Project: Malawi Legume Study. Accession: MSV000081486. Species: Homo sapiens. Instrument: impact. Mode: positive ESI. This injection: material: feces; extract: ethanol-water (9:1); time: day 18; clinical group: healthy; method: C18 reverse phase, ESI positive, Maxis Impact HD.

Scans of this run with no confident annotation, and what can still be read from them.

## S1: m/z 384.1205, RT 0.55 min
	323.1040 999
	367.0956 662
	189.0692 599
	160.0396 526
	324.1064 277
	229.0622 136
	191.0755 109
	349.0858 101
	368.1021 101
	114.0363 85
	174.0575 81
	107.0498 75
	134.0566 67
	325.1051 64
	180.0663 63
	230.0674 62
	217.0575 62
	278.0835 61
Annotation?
Neutral losses: NH3 to 367.0956. Tentative formulas, best first: C14H23N3NaO6S+ (93% of fragment height). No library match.

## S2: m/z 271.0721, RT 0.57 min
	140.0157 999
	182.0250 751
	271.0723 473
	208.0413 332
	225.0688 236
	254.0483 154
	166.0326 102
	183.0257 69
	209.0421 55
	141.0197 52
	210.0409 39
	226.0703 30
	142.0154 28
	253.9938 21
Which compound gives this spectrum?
Ion C11H15N2O4S+, likely [M+H]+ of C11H14N2O4S; structure open. Confidence 0.71.
Candidates for C11H14N2O4S [M+H]+, with the chance of each: 3-(Cystein-S-yl)paracetamol, CC(=O)Nc1ccc(O)c(SCC(N)C(=O)O)c1: 17%; CC(=O)Nc1ccc(SCC(N)C(=O)O)cc1O (in silico): 3%; not listed: 80%
Peak assignments: m/z 140.0157 C6H6NOS+; m/z 166.0326 C8H8NOS+; m/z 208.0413 C10H10NO2S+ (CH5NO2 lost); m/z 225.0688 C10H13N2O2S+ (CH2O2 lost); m/z 254.0483 C11H12NO4S+ (NH3 lost); m/z 271.0723 precursor

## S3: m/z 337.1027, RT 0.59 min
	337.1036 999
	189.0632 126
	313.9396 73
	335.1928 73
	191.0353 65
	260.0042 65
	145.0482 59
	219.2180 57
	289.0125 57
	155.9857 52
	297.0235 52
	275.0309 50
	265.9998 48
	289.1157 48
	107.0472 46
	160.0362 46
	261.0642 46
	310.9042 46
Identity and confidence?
Tentative composition C18H18NaO5+. This ion alone may not settle the call.

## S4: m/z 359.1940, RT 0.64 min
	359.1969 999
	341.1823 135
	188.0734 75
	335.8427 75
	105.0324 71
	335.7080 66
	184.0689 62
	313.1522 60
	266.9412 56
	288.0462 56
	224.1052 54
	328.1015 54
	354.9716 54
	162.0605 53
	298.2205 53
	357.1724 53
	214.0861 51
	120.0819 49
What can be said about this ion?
Neutral losses: H2O to 341.1823, C2H6O to 313.1522. Low-mass fragments fit 120.0819 C8H10N+. Possible markers: 120.0819 (phenylalanine immonium). Formula: undetermined. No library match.

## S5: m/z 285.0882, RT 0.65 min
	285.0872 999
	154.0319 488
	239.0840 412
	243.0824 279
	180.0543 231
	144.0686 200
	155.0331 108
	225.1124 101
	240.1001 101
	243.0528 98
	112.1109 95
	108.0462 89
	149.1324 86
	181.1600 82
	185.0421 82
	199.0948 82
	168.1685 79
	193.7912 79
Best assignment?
Neutral losses: CH2O2 to 239.0840, C2H8NO4P to 144.0686. Low-mass fragments fit 149.1324 C11H17+, 112.1109 C7H14N+. Formula: undetermined. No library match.

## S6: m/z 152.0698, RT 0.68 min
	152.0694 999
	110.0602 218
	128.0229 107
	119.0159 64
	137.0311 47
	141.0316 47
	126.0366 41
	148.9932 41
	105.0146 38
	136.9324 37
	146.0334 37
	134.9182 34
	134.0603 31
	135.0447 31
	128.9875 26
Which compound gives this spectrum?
Ion C8H10NO2+, likely [M+H]+ of C8H9NO2; structure open.

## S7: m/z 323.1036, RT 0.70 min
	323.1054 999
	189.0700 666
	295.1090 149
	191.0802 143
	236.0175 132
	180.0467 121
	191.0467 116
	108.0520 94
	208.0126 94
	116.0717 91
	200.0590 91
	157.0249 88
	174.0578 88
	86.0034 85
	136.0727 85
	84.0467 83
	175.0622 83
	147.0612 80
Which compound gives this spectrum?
Ion C15H19N2O4S+, likely [M+H]+ of C15H18N2O4S; structure open. This scan alone may not settle the call. Confidence 0.73.
Peak assignments: m/z 116.0717 C5H10NO2+; m/z 157.0249 C5H5N2O4+; m/z 174.0578 C7H12NO2S+; m/z 180.0467 C9H10NOS+; m/z 189.0700 C7H13N2O2S+; m/z 191.0467 C9H7N2O3+; m/z 191.0802 C10H11N2O2+; m/z 295.1090 C14H19N2O3S+ (CO lost); m/z 323.1054 precursor

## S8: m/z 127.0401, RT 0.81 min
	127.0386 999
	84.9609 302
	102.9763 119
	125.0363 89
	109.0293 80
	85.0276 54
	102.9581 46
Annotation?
Tentative composition C6H7O3+. This scan alone may not settle the call.

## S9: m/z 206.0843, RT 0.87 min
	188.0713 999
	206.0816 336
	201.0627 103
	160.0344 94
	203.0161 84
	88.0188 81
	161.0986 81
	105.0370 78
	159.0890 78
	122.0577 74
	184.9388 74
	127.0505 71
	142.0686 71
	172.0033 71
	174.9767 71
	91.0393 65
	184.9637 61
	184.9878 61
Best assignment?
Tentative composition C8H16NO3S+. This scan alone may not settle the call.

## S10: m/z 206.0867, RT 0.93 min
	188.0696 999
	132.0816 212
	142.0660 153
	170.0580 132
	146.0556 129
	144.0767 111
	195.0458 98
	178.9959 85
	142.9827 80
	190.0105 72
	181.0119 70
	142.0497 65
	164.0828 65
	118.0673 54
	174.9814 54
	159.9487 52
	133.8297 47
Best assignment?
Low-mass fragments fit 132.0816 C9H10N+. Formula: undetermined. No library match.

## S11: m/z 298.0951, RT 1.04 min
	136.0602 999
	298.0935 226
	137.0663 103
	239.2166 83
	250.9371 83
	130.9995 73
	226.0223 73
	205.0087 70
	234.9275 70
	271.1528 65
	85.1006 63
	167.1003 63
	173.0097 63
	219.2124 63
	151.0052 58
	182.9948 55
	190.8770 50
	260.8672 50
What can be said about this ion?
Tentatively 5'-methylthioadenosine, CSCC1OC(n2cnc3c(N)ncnc32)C(O)C1O (C11H15N5O3S, [M+H]+). This scan alone may not settle the call. Confidence 0.51.
Candidates for C11H15N5O3S [M+H]+, with the chance of each: 5'-methylthioadenosine, CSCC1OC(n2cnc3c(N)ncnc32)C(O)C1O: 51%; CSC1C(O)C(CO)OC1n1cnc2c(N)ncnc21: 12%; CC1(n2cnc3c(N)ncnc32)OC(CO)C(O)C1S: 5%; not listed: 32%
Peak assignments: m/z 85.1006 C6H13+; m/z 298.0935 precursor

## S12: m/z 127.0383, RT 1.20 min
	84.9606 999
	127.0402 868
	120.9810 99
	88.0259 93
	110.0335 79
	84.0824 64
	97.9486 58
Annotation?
Likely inorganic or metal-containing ion. Confidence 0.80.

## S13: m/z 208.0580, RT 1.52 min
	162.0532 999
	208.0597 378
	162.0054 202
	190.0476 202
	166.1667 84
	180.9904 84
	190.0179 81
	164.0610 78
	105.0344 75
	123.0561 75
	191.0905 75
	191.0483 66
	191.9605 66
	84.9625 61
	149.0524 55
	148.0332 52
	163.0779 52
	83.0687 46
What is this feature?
Neutral losses: H2O to 190.0476, CH2O2 to 162.0532. Tentative formulas, best first: C8H11NNaO4+ (30% of fragment height). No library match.

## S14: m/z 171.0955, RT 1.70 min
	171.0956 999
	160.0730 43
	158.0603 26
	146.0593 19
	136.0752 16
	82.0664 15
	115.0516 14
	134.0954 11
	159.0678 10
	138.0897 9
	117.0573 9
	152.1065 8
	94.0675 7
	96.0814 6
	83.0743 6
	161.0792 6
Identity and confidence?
Low-mass fragments fit 96.0814 C6H10N+, 82.0664 C5H8N+. Formula: undetermined. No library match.

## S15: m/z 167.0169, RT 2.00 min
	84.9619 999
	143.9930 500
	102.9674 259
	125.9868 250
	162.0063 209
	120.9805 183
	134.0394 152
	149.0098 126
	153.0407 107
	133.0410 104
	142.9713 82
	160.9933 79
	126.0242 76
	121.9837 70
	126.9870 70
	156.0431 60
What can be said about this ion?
Probably not a sample metabolite as such: manganese adduct ion, MnC6H10NO+. Confidence 0.63.

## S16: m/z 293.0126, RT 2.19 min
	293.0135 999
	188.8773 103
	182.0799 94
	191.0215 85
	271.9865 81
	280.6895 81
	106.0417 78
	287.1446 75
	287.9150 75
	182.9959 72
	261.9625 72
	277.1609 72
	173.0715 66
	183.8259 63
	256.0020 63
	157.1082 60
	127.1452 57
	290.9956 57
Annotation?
Tentative composition C9H10N4NaO2S2+. This scan alone may not settle the call.

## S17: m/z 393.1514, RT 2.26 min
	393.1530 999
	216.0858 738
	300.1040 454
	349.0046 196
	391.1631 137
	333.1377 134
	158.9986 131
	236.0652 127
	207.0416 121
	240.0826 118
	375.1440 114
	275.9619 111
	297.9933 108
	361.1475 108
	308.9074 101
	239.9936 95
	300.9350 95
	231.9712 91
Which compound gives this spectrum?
Tentative composition C16H21N6O6+. This scan alone may not settle the call.

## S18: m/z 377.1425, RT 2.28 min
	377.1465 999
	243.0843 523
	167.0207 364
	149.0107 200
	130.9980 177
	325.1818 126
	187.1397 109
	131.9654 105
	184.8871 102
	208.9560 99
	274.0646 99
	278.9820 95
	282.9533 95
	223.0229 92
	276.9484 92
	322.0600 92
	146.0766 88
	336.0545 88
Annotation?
Composition C17H21N4O6+; not identified further. This scan alone may not settle the call.

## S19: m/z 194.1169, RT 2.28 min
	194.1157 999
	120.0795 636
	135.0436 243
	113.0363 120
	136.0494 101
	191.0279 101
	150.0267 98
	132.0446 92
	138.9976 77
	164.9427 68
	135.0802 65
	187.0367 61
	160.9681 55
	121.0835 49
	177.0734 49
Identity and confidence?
Neutral losses: C3H9N to 135.0436. Tentative formulas, best first: C11H16NO2+ (40% of fragment height). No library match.

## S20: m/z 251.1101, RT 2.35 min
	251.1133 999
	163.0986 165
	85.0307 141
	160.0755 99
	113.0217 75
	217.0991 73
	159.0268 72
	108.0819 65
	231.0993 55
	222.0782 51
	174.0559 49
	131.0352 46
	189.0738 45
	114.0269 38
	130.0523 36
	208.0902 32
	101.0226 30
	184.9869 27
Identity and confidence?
Formula: undetermined. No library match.

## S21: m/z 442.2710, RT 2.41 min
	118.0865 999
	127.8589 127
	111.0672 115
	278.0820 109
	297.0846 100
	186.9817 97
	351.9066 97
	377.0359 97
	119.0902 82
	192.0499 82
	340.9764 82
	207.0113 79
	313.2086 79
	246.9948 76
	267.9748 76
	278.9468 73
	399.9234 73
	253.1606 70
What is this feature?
Tentative composition C25H36N3O4+. This scan alone may not settle the call. Confidence 0.58.
Peak assignments: m/z 118.0865 C5H12NO2+; m/z 253.1606 C18H21O+

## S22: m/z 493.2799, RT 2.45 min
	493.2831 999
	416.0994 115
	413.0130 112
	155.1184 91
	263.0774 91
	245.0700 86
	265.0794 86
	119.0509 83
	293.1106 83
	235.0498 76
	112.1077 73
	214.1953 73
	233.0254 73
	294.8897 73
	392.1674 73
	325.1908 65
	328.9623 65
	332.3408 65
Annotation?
Composition C28H37N4O4+; not identified further. This scan alone may not settle the call.

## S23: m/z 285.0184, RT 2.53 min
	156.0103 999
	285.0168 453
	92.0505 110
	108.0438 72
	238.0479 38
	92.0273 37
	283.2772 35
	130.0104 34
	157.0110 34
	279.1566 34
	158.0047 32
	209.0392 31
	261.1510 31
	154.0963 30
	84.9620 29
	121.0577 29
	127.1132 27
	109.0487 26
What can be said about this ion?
Tentatively Sulfachloropyridazine, Nc1ccc(S(=O)(=O)Nc2ccc(Cl)nn2)cc1 (C10H9ClN4O2S, [M+H]+). This scan alone may not settle the call. Confidence 0.52.
Candidates for C10H9ClN4O2S [M+H]+, with the chance of each: Sulfachloropyridazine, Nc1ccc(S(=O)(=O)Nc2ccc(Cl)nn2)cc1: 52%; Sulfaclozine, Nc1ccc(S(=O)(=O)Nc2cncc(Cl)n2)cc1: 33%; sulfachlorpyrazine, Nc1ccc(S(=O)(=O)Nc2cnc(Cl)cn2)cc1: 3%; not listed: 12%
Peak assignments: m/z 92.0505 C6H6N+; m/z 108.0438 C6H6NO+

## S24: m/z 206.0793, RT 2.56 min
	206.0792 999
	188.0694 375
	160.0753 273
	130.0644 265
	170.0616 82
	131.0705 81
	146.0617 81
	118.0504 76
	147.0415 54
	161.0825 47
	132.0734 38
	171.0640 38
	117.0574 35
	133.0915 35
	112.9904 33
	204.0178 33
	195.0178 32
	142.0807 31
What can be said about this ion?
Tentative composition C9H13NNaO3+. Confidence 0.55.
Candidates for C9H13NO3 [M+Na]+, with the chance of each: O=C(O)C1NCC2CCCC(=O)C21: 15%; O=C1CCC2CNC(C(=O)O)C2C1: 3%; not listed: 82%
Peak assignments: m/z 118.0504 C4H8NO3+ (C5H5Na lost); m/z 130.0644 C9H8N+ (H5NaO3 lost); m/z 147.0415 C7H8NaO2+ (C2H5NO lost); m/z 188.0694 C9H11NNaO2+ (H2O lost); m/z 206.0792 precursor

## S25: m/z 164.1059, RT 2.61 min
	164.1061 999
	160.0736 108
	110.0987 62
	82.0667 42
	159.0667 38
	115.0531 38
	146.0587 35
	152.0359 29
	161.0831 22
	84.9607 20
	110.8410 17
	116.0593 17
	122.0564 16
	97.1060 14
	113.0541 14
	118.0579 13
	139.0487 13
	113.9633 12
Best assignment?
Tentative composition C10H14NO+. This scan alone may not settle the call.
